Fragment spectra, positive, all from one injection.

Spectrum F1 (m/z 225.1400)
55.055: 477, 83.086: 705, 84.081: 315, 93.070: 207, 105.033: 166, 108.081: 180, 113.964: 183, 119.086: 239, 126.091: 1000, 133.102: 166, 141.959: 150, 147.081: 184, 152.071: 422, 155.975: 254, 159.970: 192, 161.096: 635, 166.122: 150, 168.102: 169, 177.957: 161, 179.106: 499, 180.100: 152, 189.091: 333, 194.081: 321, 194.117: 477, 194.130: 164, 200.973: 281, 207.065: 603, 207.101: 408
Low-mass fragments fit 133.102 C10H13+, 119.086 C9H11+, 108.081 C7H10N+, 93.070 C7H9+, 83.086 C6H11+, 55.055 C4H7+. Retention time: 2.3 min.

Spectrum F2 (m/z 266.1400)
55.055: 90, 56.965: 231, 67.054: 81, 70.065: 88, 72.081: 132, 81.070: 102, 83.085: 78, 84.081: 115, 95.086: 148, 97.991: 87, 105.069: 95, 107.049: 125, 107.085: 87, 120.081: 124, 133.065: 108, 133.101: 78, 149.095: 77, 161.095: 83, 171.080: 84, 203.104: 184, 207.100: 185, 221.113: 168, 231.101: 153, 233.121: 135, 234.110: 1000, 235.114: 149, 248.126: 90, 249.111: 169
Best ion formula, uncertain: C14H20NO4+. A better scan would help confirm this. Retention time: 2.3 min.

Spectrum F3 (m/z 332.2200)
60.045: 50 <C2H6NO+>, 70.065: 33, 81.070: 44 <C6H9+>, 86.097: 372 <C5H12N+>, 87.055: 81 <C3H7N2O+>, 93.070: 25, 95.086: 33, 105.070: 44 <C8H9+>, 107.086: 38, 119.086: 25, 121.101: 21, 128.107: 36, 131.085: 29, 132.102: 51 <C6H14NO2+>, 133.101: 38, 145.101: 31, 147.117: 68 <C11H15+>, 157.101: 29, 159.117: 32, 173.129: 1000 <C8H17N2O2+>, 174.132: 90, 201.123: 250 <C9H17N2O3+>, 202.127: 35, 219.135: 21, 245.186: 21, 253.195: 28, 295.205: 35, 313.215: 55
[M+H]+ of C15H29N3O5; a weak lead is Ser-Ile-Leu, CCC(C)C(NC(=O)C(N)CO)C(=O)NC(CC(C)C)C(=O)O or something close to it. Likely class: Carboxylic acids and derivatives. (p = 0.51). Retention time: 2.3 min.

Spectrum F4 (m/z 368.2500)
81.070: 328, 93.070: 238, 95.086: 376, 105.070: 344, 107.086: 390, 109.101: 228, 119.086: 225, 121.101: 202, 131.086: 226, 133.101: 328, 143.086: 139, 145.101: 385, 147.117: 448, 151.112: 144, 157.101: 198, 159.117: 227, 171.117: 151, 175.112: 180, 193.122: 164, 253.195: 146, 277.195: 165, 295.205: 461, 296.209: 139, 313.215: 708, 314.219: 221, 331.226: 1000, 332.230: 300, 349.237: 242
C21H35O5+; most likely C21H34O5 as [M+H]+. No structure assigned. What was isolated is the M+1 isotope of that ion. (p = 0.81). Retention time: 2.3 min.

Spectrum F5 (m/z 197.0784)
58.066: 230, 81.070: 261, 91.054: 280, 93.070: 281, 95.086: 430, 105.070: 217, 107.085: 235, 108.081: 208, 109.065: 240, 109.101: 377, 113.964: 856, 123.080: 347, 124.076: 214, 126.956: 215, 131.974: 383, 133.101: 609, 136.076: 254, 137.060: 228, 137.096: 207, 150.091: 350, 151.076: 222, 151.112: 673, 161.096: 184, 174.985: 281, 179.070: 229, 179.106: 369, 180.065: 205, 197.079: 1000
C8H14NaO4+; most likely C8H14O4 as [M+Na]+. No structure assigned. Much of the strong signal is not assigned to this ion. Retention time: 2.3 min.

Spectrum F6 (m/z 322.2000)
55.055: 106 <C4H7+>, 81.070: 87 <C6H9+>, 83.086: 90 <C6H11+>, 86.097: 102 <C5H12N+>, 91.054: 62 <C7H7+>, 93.070: 63 <C7H9+>, 101.060: 115 <C5H9O2+>, 122.060: 102 <C7H8NO+>, 124.076: 249 <C7H10NO+>, 126.091: 98 <C7H12NO+>, 136.076: 89 <C8H10NO+>, 138.091: 302 <C8H12NO+>, 145.101: 59 <C11H13+>, 150.055: 113 <C8H8NO2+>, 164.071: 1000 <C9H10NO2+>, 166.086: 253 <C9H12NO2+>, 180.102: 118 <C10H14NO2+>, 182.081: 828 <C9H12NO3+>, 196.097: 134 <C10H14NO3+>, 198.113: 133 <C10H16NO3+>, 204.138: 217 <C13H18NO+>, 222.149: 184 <C13H20NO2+>, 239.180: 95, 269.189: 68, 285.185: 108, 287.201: 60, 303.196: 165, 322.202: 820 <precursor>
C18H28NO4+; most likely C18H27NO4 as [M+H]+. No structure assigned. (p = 0.73). Retention time: 2.3 min.

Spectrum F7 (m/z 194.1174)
55.055: 37 <C4H7+>, 58.066: 149 <C3H8N+>, 81.070: 54 <C6H9+>, 89.060: 54, 93.070: 64 <C7H9+>, 95.086: 34 <C7H11+>, 97.101: 36 <C7H13+>, 105.070: 41 <C8H9+>, 107.085: 57 <C8H11+>, 107.960: 149, 109.959: 164, 111.044: 40 <C6H7O2+>, 121.101: 55 <C9H13+>, 123.092: 99, 124.112: 35 <C8H14N+>, 131.086: 41 <C10H11+>, 133.101: 78 <C10H13+>, 135.044: 415 <C8H7O2+>, 135.116: 42 <C10H15+>, 136.047: 41, 138.128: 56 <C9H16N+>, 149.096: 57 <C10H13O+>, 151.950: 50, 153.948: 46, 166.123: 73 <C10H16NO+>, 171.959: 34, 177.164: 42, 194.118: 1000 <precursor>
C11H16NO2+; most likely C11H15NO2 as [M+H]+. No structure assigned. (p = 0.84). Retention time: 2.3 min.

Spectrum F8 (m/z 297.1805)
67.055: 15, 69.070: 13, 71.049: 34, 71.086: 38, 81.070: 48 <C6H9+>, 95.060: 13, 95.085: 14, 99.080: 27, 121.040: 88 <C6H5N2O+>, 139.050: 1000 <C6H7N2O2+>, 140.054: 61, 141.127: 42 <C9H17O+>, 279.126: 10, 297.180: 602 <precursor>
Best ion formula, uncertain: C15H25N2O4+. This ion alone may not settle the call. (p = 0.57). Retention time: 2.3 min.

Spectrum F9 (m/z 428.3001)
70.065: 132, 72.081: 58, 81.070: 39, 84.081: 57, 86.097: 146, 89.060: 84, 95.086: 32, 116.071: 54, 120.081: 32, 121.102: 36, 126.091: 37, 129.102: 41, 133.086: 29, 133.101: 31, 140.069: 49, 163.112: 46 <C11H15O+>, 203.127: 49 <C10H19O4+>, 257.190: 73, 293.190: 49, 311.200: 187 <C21H27O2+>, 312.204: 42, 329.211: 170 <C21H29O3+>, 330.214: 50, 347.222: 129 <C21H31O4+>, 348.226: 36, 365.233: 1000 <C21H33O5+>, 366.236: 233, 382.172: 31
Best ion formula, uncertain: C23H42NO6+. (p = 0.64). Retention time: 2.3 min.

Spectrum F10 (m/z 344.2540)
55.055: 19, 69.070: 19, 70.065: 58 <C4H8N+>, 72.081: 452 <C4H10N+>, 81.070: 19, 84.081: 26, 85.065: 19, 86.097: 1000 <C5H12N+>, 87.100: 57, 95.086: 15, 132.102: 28, 133.101: 16, 145.101: 18, 184.152: 16, 185.165: 834 <C10H21N2O+>, 186.169: 88, 199.180: 44 <C11H23N2O+>, 213.160: 281 <C11H21N2O2+>, 214.164: 38, 227.176: 22, 239.180: 22, 245.186: 47 <C12H25N2O3+>, 263.179: 17, 281.190: 37, 299.200: 15, 309.184: 32, 326.160: 17, 327.194: 38
[M+H]+ of C17H33N3O4; a weak lead is Val-Leu-Ile, CCC(C)C(NC(=O)C(CC(C)C)NC(=O)C(N)C(C)C)C(=O)O or something close to it. Likely class: Polypeptides. (p = 0.52). Retention time: 2.3 min.
Structure candidates for C17H33N3O4 [M+H]+, most likely first: 0.06 Val-Ile-Ile, CCC(C)C(NC(=O)C(NC(=O)C(N)C(C)C)C(C)CC)C(=O)O | 0.04 Val-Ile-Leu, CCC(C)C(NC(=O)C(N)C(C)C)C(=O)NC(CC(C)C)C(=O)O | 0.03 Val-Leu-Ile, CCC(C)C(NC(=O)C(CC(C)C)NC(=O)C(N)C(C)C)C(=O)O | 0.87 none of these

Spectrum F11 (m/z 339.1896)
55.055: 30, 72.081: 14, 83.086: 63 <C6H11+>, 84.081: 13, 86.060: 22, 86.097: 20, 112.076: 15, 124.076: 12, 126.091: 170 <C7H12NO+>, 127.095: 13, 136.076: 50 <C8H10NO+>, 164.071: 37, 180.138: 36, 181.097: 13, 182.081: 62 <C9H12NO3+>, 194.118: 64 <C11H16NO2+>, 196.097: 1000 <C10H14NO3+>, 197.081: 186 <C10H13O4+>, 197.100: 103, 198.085: 21, 214.107: 233 <C10H16NO4+>, 215.111: 26, 225.121: 16, 290.139: 12, 303.166: 13, 307.163: 15, 321.176: 22, 339.186: 67
Best ion formula, uncertain: C17H27N2O5+. A better scan would help confirm this. (p = 0.63). Retention time: 2.3 min.

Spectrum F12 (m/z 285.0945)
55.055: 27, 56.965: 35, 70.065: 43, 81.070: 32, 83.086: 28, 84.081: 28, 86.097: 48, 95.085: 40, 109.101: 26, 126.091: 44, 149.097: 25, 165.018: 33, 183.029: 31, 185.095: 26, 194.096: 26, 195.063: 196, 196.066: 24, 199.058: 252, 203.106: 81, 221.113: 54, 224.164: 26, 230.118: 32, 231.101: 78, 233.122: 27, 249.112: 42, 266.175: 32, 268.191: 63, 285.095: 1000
Low-mass fragments fit 126.091 C7H12NO+, 95.085 C7H11+, 84.081 C5H10N+, 83.086 C6H11+, 81.070 C6H9+, 70.065 C4H8N+, 55.055 C4H7+. Commonly read as 70.065 (proline immonium), though other structures fit. Retention time: 2.3 min.

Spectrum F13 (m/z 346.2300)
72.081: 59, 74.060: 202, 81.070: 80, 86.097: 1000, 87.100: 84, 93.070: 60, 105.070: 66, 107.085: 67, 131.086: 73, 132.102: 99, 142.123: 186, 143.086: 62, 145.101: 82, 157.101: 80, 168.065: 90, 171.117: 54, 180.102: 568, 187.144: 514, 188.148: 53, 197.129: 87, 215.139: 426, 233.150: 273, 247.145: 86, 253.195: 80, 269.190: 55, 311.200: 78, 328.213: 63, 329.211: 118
Low-mass fragments fit 171.117 C13H15+, 157.101 C12H13+, 145.101 C11H13+, 143.086 C11H11+, 142.123 C8H16NO+, 131.086 C10H11+, 107.085 C8H11+, 105.070 C8H9+, 93.070 C7H9+, 86.097 C5H12N+, 81.070 C6H9+, 74.060 C3H8NO+, 72.081 C4H10N+. Commonly read as 86.097 (leucine or isoleucine immonium), though other structures fit. Retention time: 2.3 min.

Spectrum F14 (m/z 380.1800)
70.065: 57 <C4H8N+>, 72.081: 37, 83.086: 33, 84.081: 34, 85.065: 33, 86.097: 167 <C5H12N+>, 107.085: 30, 119.086: 40 <C9H11+>, 120.044: 1000 <C7H6NO+>, 121.048: 69, 126.091: 64 <C7H12NO+>, 131.085: 28, 145.101: 30, 188.128: 32, 193.098: 29, 197.131: 30, 198.113: 58 <C10H16NO3+>, 219.076: 58 <C11H11N2O3+>, 243.134: 90 <C11H19N2O4+>, 253.159: 28, 281.190: 35, 299.200: 53, 309.183: 32, 327.195: 37, 345.206: 30, 362.170: 39, 363.177: 38, 363.217: 38
Best ion formula, uncertain: C18H26N3O6+. A better scan would help confirm this. (p = 0.70). Retention time: 2.3 min.

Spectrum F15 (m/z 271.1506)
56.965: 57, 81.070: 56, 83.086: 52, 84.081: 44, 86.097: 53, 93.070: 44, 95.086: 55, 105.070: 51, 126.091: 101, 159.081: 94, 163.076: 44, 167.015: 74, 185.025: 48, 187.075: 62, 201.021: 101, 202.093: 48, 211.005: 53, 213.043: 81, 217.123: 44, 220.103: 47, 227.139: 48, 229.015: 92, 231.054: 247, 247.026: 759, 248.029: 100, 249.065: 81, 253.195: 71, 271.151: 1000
Likely calcium adduct ion: CaC12H27N2S+. (p = 0.61). Retention time: 2.3 min.

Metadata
Organism: Rattus norvegicus
Mass spectrometer: Q Exactive
Sample metadata: material: feces
Title: ONR RatStudy
